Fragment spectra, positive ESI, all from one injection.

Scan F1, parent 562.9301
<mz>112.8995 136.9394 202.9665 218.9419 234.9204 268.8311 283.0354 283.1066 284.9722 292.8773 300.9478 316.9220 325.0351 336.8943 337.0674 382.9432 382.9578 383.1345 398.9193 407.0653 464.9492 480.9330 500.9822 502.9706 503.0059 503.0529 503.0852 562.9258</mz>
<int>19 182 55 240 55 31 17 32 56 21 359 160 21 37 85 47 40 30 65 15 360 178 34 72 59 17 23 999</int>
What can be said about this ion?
Likely inorganic or metal-containing ion. Retention 27 s.

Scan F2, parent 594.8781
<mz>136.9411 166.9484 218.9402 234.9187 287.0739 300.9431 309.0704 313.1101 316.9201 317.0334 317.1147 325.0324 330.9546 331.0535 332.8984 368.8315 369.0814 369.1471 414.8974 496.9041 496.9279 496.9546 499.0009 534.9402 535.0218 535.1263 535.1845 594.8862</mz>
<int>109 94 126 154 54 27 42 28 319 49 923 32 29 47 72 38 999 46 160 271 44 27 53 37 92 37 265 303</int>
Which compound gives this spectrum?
Likely inorganic or metal-containing ion. A better scan would help confirm this. Retention 27 s.

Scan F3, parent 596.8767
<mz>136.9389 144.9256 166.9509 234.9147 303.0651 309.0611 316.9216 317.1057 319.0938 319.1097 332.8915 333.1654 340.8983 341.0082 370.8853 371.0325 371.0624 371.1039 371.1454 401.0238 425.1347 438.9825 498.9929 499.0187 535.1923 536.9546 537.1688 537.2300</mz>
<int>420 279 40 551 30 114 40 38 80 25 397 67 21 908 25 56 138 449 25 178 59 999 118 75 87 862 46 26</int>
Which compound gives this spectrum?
Likely inorganic or metal-containing ion. Retention 27 s.

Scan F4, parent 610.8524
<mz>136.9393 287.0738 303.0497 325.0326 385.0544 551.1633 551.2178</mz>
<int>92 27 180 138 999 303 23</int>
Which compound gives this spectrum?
Likely inorganic or metal-containing ion. A better scan would help confirm this. Retention 27 s.

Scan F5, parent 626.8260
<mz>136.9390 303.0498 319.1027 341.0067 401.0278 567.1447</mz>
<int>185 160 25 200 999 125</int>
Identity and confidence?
Likely inorganic or metal-containing ion. A better scan would help confirm this. Retention 28 s.

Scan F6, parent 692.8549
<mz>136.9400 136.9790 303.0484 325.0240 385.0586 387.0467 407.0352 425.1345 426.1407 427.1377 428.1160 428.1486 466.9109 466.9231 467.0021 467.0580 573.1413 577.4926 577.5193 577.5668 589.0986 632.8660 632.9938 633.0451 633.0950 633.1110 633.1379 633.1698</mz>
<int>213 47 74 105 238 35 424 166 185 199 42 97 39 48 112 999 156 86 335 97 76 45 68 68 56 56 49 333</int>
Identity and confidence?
Likely inorganic or metal-containing ion. A better scan would help confirm this. Retention 28 s.

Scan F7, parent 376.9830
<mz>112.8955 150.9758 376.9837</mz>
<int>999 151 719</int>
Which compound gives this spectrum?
Likely inorganic or metal-containing ion. A better scan would help confirm this. Retention 29 s.

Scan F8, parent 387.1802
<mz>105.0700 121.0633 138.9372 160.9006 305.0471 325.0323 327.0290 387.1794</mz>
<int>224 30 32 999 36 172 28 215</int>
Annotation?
Tentative composition C22H27O6+. Much of the strong signal is not assigned to this ion. Retention 29 s.

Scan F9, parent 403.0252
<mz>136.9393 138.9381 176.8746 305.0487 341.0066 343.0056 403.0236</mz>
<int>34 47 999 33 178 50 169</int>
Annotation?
Likely inorganic or metal-containing ion. Retention 29 s.

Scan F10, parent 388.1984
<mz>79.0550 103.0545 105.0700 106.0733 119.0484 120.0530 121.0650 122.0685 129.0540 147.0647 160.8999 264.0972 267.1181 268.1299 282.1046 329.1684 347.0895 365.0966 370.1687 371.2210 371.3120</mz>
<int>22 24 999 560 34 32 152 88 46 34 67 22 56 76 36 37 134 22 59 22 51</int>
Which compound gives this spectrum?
Small ions: 121.0650 C8H9O+, 105.0700 C8H9+. Retention 33 s.

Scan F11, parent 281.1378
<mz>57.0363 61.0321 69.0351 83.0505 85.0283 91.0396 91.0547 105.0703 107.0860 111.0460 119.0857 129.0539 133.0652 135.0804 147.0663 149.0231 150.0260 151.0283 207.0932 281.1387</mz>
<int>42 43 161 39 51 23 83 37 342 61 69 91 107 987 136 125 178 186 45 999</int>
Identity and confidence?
Likely formula C15H20O5 ([M+H]+, ion C15H21O5+). Retention 38 s.
Peak formulas, by exact mass: 281.1387 C15H21O5+ precursor; 149.0231 C8H5O3+; 135.0804 C9H11O+; 133.0652 C9H9O+; 129.0539 C6H9O3+; 119.0857 C9H11+; 107.0860 C8H11+; 91.0547 C7H7+; 85.0283 C4H5O2+

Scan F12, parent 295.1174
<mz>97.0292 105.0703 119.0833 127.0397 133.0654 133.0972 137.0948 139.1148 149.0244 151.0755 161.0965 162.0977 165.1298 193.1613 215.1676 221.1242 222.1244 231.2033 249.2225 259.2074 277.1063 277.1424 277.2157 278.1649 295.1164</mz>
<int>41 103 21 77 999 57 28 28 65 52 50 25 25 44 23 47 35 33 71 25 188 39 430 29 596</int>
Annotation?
Ion formula C15H19O6+; adduct and structure open. A better scan would help confirm this. Retention 38 s.
Peak formulas, by exact mass: 295.1164 C15H19O6+ precursor; 277.1063 C15H17O5+; 161.0965 C11H13O+; 151.0755 C9H11O2+; 133.0654 C9H9O+; 127.0397 C6H7O3+; 105.0703 C8H9+; 97.0292 C5H5O2+

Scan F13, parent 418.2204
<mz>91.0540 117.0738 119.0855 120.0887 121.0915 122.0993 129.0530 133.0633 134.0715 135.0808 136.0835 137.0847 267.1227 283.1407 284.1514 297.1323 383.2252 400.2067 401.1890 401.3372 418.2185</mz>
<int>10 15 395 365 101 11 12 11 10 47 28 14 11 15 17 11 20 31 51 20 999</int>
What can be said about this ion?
Small ions: 135.0808 C9H11O+, 119.0855 C9H11+. Retention 39 s.

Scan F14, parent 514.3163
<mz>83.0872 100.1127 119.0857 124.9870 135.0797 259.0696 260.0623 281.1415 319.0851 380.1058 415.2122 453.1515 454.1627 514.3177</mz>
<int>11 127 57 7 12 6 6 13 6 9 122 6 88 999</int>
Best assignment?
Small ions: 119.0857 C9H11+, 100.1127 C6H14N+. Retention 39 s.

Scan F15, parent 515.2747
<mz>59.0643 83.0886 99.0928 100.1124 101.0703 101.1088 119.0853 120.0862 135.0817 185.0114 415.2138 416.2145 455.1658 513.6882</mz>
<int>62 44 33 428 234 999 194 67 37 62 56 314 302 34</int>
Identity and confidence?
Small ions: 119.0853 C9H11+, 101.0703 C4H9N2O+, 100.1124 C6H14N+. Retention 40 s.

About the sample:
Source: Mus musculus
Sample: strain: C57BL/6; material: sciatic nerve; treatment: high-fat diet; time: 24 weeks of age
Study: Metabolomics Workbench ST000676 - GNPS - Effect of high fat diet and streptozotocin treatment on neuropathy
Repository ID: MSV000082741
